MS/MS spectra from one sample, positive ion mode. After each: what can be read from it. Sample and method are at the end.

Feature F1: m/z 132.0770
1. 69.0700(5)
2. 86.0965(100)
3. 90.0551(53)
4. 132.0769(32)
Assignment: Ion formula C4H10N3O2+; adduct and structure open. Much of the strong signal is not assigned to this ion. RT = 0.5 min

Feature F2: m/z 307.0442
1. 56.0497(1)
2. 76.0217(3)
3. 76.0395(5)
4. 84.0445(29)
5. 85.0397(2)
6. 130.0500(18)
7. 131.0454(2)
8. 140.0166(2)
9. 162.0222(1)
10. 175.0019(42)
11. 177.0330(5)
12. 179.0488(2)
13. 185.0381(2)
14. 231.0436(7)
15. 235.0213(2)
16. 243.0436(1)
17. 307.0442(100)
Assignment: Likely Inosine, O=c1nc[nH]c2c1ncn2C1OC(CO)C(O)C1O (C10H12N4O5, [M+K]+). Another ion of the same compound would help confirm this. RT = 0.5 min.
Assigned peaks: 307.0442 C10H12KN4O5+ (precursor) | 175.0019 C5H4KN4O+ (C5H8O4 lost) | 131.0454 C4H7N2O3+ (C6H5KN2O2 lost) | 130.0500 C5H8NO3+ (C5H4KN3O2 lost) | 85.0397 C3H5N2O+ | 84.0445 C4H6NO+ | 76.0395 C2H6NO2+

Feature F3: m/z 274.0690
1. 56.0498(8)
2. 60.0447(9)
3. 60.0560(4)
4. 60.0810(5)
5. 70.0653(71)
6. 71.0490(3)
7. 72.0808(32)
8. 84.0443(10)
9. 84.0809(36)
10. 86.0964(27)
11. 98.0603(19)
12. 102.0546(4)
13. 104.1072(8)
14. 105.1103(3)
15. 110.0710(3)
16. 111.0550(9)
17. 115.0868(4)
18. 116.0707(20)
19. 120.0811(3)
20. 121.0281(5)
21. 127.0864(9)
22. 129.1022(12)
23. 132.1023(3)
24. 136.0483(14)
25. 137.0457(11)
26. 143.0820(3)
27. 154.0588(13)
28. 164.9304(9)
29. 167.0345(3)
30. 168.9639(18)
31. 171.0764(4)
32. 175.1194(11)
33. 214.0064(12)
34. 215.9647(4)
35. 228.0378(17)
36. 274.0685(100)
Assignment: Tentatively Methyl 2-acetamido-2-deoxy-glucopyranoside, COC1OC(CO)C(O)C(O)C1NC(C)=O or a related isomer (C9H17NO6, [M+K]+). Another ion of the same compound would help confirm this. RT = 0.5 min.
Assigned peaks: 274.0685 C9H17KNO6+ (precursor) | 167.0345 C8H7O4+ (CH10KNO2 lost) | 132.1023 C6H14NO2+ (C3H3KO4 lost) | 121.0281 C7H5O2+ (C2H12KNO4 lost) | 120.0811 C8H10N+ (CH7KO6 lost) | 116.0707 C5H10NO2+ (C4H7KO4 lost) | 104.1072 C5H14NO+ (C4H3KO5 lost) | 102.0546 C4H8NO2+ (C5H9KO4 lost) | 98.0603 C5H8NO+ (C4H9KO5 lost) | 86.0964 C5H12N+ (C4H5KO6 lost) | 84.0809 C5H10N+ (C4H7KO6 lost) | 84.0443 C4H6NO+ (C5H11KO5 lost) | 72.0808 C4H10N+ | 71.0490 C4H7O+ | 70.0653 C4H8N+ | 60.0810 C3H10N+ | 60.0447 C2H6NO+ | 56.0498 C3H6N+

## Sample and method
Organism or sample type: Mus musculus
Acquired on: Q Exactive
Material: large intestine tissue
Treatment: uninfected control
Health: healthy
Time: 12 days post infection
Method: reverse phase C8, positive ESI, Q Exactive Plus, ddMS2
Setting: 5 cm from anus
Title: Mice GIMap Large-Intestine Positive
Accession: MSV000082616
